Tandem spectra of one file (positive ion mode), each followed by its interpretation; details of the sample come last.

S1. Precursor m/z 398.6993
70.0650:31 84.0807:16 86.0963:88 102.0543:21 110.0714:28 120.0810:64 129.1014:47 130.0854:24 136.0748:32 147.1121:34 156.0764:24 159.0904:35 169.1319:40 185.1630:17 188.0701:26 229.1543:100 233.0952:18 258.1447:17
Low-mass fragments fit 120.0810 C8H10N+, 102.0543 C4H8NO2+, 86.0963 C5H12N+, 84.0807 C5H10N+, 70.0650 C4H8N+. Possible markers: 120.0810 (phenylalanine immonium), 86.0963 (leucine or isoleucine immonium), 84.0807 (lysine or pipecolate immonium). RT = 3.1 min

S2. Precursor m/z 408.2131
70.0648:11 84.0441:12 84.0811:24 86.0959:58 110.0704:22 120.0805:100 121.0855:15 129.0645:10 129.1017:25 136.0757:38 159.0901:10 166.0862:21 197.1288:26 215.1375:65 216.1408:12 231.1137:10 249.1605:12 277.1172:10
Tentatively Glu-Leu-Phe, CC(C)CC(NC(=O)C(N)CCC(=O)O)C(=O)NC(Cc1ccccc1)C(=O)O or a related isomer (C20H29N3O6, [M+H]+). Likely class: Polypeptides. RT = 3.5 min.
Ranked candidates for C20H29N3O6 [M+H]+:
- Glu-Leu-Phe, CC(C)CC(NC(=O)C(N)CCC(=O)O)C(=O)NC(Cc1ccccc1)C(=O)O (0.57)
- Glu-Ile-Phe, CCC(C)C(NC(=O)C(N)CCC(=O)O)C(=O)NC(Cc1ccccc1)C(=O)O (0.09)
- none of these (0.34)
Peaks:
- 70.0648: C4H8N+
- 84.0441: C4H6NO+
- 84.0811: C5H10N+
- 86.0959: C5H12N+
- 110.0704: C5H8N3+
- 120.0805: C8H10N+
- 129.0645: C5H9N2O2+
- 129.1017: C6H13N2O+
- 136.0757: C8H10NO+
- 159.0901: C10H11N2+
- 166.0862: C9H12NO2+
- 197.1288: C10H17N2O2+
- 215.1375: C10H19N2O3+ (loss of C10H11NO3)
- 231.1137: C13H15N2O2+ (loss of C7H15NO4)
- 249.1605: C14H21N2O2+ (loss of C6H9NO4)
- 277.1172: C14H17N2O4+ (loss of C6H13NO2)

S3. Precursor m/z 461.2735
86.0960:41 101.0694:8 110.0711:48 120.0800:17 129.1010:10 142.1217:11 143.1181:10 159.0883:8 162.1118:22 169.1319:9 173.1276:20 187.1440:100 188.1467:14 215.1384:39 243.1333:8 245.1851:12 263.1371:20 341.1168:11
Low-mass fragments fit 101.0694 C4H9N2O+, 86.0960 C5H12N+. Possible markers: 86.0960 (leucine or isoleucine immonium). RT = 3.7 min

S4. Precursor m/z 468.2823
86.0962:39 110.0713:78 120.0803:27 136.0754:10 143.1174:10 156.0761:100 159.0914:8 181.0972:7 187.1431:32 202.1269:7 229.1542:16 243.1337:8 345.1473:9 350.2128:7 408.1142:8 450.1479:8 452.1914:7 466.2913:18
Low-mass fragments fit 86.0962 C5H12N+. Possible markers: 86.0962 (leucine or isoleucine immonium). RT = 3.9 min

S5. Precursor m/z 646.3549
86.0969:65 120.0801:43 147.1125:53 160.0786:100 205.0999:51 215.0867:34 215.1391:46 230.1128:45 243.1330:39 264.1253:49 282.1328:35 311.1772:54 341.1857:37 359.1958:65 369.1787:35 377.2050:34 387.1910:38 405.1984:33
Low-mass fragments fit 86.0969 C5H12N+. Possible markers: 86.0969 (leucine or isoleucine immonium). RT = 3.9 min

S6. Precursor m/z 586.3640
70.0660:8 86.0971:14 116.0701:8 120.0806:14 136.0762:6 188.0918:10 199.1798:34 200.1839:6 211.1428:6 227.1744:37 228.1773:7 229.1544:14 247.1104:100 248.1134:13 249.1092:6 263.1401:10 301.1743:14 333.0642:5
Low-mass fragments fit 116.0701 C5H10NO2+, 86.0971 C5H12N+, 70.0660 C4H8N+. RT = 4.0 min

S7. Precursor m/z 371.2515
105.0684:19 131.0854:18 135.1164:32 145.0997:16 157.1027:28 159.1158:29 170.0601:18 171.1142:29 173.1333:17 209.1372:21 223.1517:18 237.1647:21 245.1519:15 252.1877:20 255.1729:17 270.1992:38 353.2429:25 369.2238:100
Best ion formula, uncertain: C19H35N2O5+. This ion alone may not settle the call. RT = 4.0 min.
Peaks:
- 105.0684: C8H9+
- 131.0854: C10H11+
- 135.1164: C10H15+
- 145.0997: C11H13+
- 157.1027: C12H13+
- 159.1158: C12H15+
- 170.0601: C11H8NO+
- 171.1142: C8H15N2O2+
- 173.1333: C13H17+ (loss of C6H18N2O5)
- 209.1372: C9H21O5+ (loss of C10H14N2)
- 223.1517: C10H23O5+ (loss of C9H12N2)
- 237.1647: C18H21+ (loss of CH14N2O5)
- 245.1519: C16H21O2+ (loss of C3H14N2O3)
- 255.1729: C18H23O+ (loss of CH12N2O4)
- 353.2429: C19H33N2O4+ (loss of H2O)

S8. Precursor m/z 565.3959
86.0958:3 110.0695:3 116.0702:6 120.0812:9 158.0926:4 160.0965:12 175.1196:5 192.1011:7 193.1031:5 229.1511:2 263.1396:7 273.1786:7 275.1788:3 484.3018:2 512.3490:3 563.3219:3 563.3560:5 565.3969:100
Low-mass fragments fit 120.0812 C8H10N+, 116.0702 C5H10NO2+, 86.0958 C5H12N+. Possible markers: 120.0812 (phenylalanine immonium). RT = 4.1 min

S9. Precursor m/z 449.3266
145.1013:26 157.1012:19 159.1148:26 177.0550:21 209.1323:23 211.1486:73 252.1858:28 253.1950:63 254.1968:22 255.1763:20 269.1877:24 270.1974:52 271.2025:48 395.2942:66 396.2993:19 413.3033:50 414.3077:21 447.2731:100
Composition C27H45O5+; not identified further. Likely class: Steroids and steroid derivatives. RT = 4.6 min.
Ranked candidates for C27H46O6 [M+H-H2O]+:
- CC(CCCC(C)C1C(O)CC2C3C(O)CC4CC(O)CCC4(C)C3CC(O)C21C)C(=O)O (0.26)
- CC(CCC(O)C(C)C1C(O)CC2C3C(O)CC4CC(O)CCC4(C)C3CCC21C)C(=O)O (0.05)
- none of these (0.69)
Peaks:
- 145.1013: C11H13+
- 157.1012: C12H13+
- 159.1148: C12H15+
- 177.0550: C10H9O3+
- 209.1323: C16H17+
- 211.1486: C16H19+
- 271.2025: C19H27O+ (loss of C8H18O4)
- 395.2942: C27H39O2+ (loss of 3 H2O)
- 413.3033: C27H41O3+ (loss of 2 H2O)

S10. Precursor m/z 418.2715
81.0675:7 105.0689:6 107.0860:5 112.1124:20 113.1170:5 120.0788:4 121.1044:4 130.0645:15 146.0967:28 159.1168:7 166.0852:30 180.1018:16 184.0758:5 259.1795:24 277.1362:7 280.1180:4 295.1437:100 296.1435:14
Low-mass fragments fit 146.0967 C10H12N+, 112.1124 C7H14N+. RT = 5.2 min

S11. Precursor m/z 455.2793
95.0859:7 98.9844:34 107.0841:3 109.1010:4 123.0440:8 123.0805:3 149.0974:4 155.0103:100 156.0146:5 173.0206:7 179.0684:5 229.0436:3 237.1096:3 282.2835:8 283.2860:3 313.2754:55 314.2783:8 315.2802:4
Likely formula C21H43O8P ([M+H]+, ion C21H44O8P+). Likely class: Glycerophospholipids. This scan alone may not settle the call. RT = 6.5 min.
Ranked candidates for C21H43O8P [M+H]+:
- CCCCCCCCCCCCCCCC(=O)OCC(O)COP(=O)(O)OCCO (in silico) (0.14)
- CCCCCCCCCCCCCC(=O)OCC(O)COP(=O)(O)OCC(O)CC (0.06)
- CCCCCCCCCCCCCCCC(=O)OCC(COP(=O)(O)O)OCCO (0.04)
- none of these (0.76)
Peaks:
- 95.0859: C7H11+
- 98.9844: H4O4P+
- 123.0440: C7H7O2+
- 149.0974: C10H13O+
- 155.0103: C3H8O5P+
- 173.0206: C3H10O6P+
- 179.0684: C10H11O3+
- 313.2754: C19H37O3+ (loss of C2H7O5P)

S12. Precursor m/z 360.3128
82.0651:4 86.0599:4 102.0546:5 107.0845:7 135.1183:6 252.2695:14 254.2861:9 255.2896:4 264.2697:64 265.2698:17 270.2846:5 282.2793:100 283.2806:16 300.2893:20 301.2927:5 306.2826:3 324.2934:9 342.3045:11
Tentatively the lipid Cer 20:0;O3 (C20H41NO4, [M+H]+). RT = 6.7 min.
Peaks:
- 82.0651: C5H8N+
- 86.0599: C4H8NO+
- 102.0546: C4H8NO2+
- 107.0845: C8H11+
- 135.1183: C10H15+
- 252.2695: C17H34N+ (loss of C3H8O4)
- 254.2861: C17H36N+ (loss of C3H6O4)
- 264.2697: C18H34N+ (loss of C2H8O4)
- 282.2793: C18H36NO+ (loss of C2H6O3)
- 300.2893: C18H38NO2+ (loss of C2H4O2)

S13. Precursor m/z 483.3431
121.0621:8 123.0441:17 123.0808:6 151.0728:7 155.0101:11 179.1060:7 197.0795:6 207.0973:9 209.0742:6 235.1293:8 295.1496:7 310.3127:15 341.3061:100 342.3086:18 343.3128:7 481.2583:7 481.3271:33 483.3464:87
Candidate ion formulas, none certain: C26H47N2O6+, score 0.26. RT = 7.1 min

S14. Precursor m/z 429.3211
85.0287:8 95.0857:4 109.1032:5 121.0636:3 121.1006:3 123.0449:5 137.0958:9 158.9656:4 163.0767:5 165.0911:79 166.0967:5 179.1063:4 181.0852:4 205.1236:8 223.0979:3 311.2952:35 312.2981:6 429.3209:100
Candidate ion formulas, none certain: C24H45O6+, score 0.63. The first would be C24H44O6 as [M+H]+. Assuming C24H45O6+: assigned ions: 311.2952 C20H39O2+, 205.1236 C13H17O2+, 181.0852 C10H13O3+, 179.1063 C11H15O2+, 165.0911 C10H13O2+, 163.0767 C10H11O2+, 137.0958 C9H13O+, 123.0449 C7H7O2+, 121.0636 C8H9O+, 95.0857 C7H11+, 85.0287 C4H5O2+. RT = 7.4 min

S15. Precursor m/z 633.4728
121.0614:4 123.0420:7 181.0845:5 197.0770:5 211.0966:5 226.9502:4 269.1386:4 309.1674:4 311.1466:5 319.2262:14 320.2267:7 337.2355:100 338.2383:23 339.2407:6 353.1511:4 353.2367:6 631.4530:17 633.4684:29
Best ion formula, uncertain: C36H66NaO7+. RT = 7.8 min.
Ranked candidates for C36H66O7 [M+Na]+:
- CCCCCC=CCC(O)C(O)CCCCCCCC(=O)OC(CCCCCCCC(=O)O)C(O)CC=CCCCCC (in silico) (0.06)
- CCCCCC=CCC(O)C(O)CCCCCCCC(=O)OC(CC=CCCCCC)C(O)CCCCCCCC(=O)O (in silico) (0.03)
- CCCCCCC(O)CC=CCCCCCCC(O)C(=O)OC(CCCCCCC=CCC(O)CCCCCC)C(=O)O (in silico) (0.03)
- none of these (0.88)
Peaks:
- 121.0614: C6H10NaO+
- 123.0420: C5H8NaO2+
- 197.0770: C8H14NaO4+
- 211.0966: C11H15O4+
- 269.1386: C14H21O5+
- 633.4684: precursor

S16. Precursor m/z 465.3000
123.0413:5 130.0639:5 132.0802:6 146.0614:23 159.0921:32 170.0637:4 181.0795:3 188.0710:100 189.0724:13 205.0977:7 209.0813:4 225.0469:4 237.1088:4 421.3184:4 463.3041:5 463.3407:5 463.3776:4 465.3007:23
Composition C28H42NaO4+; not identified further. This ion alone may not settle the call. Much of the strong signal is not assigned to this ion. RT = 7.8 min

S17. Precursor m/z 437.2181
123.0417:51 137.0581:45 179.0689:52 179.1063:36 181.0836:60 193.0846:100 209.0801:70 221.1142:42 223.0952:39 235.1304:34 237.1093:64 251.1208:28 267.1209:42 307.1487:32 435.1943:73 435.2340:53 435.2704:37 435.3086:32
Likely formula C21H34O8 ([M+Na]+, ion C21H34NaO8+). This scan alone may not settle the call. RT = 12.0 min.
Peaks:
- 123.0417: C5H8NaO2+
- 179.1063: C11H15O2+
- 221.1142: C11H18NaO3+
- 307.1487: C15H24NaO5+ (loss of C6H10O3)

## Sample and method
Organism or sample type: Mus musculus
Mass spectrometer: maXis
Preparation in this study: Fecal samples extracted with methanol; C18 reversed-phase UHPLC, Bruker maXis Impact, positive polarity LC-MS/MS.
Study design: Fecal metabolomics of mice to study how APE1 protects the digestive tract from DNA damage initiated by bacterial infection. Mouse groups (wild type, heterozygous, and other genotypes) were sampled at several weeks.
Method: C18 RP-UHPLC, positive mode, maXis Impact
Extract: methanol
Material: feces
Data set: SEED Mouse Fecal
Tags: mouse, fecal, SEED
Repository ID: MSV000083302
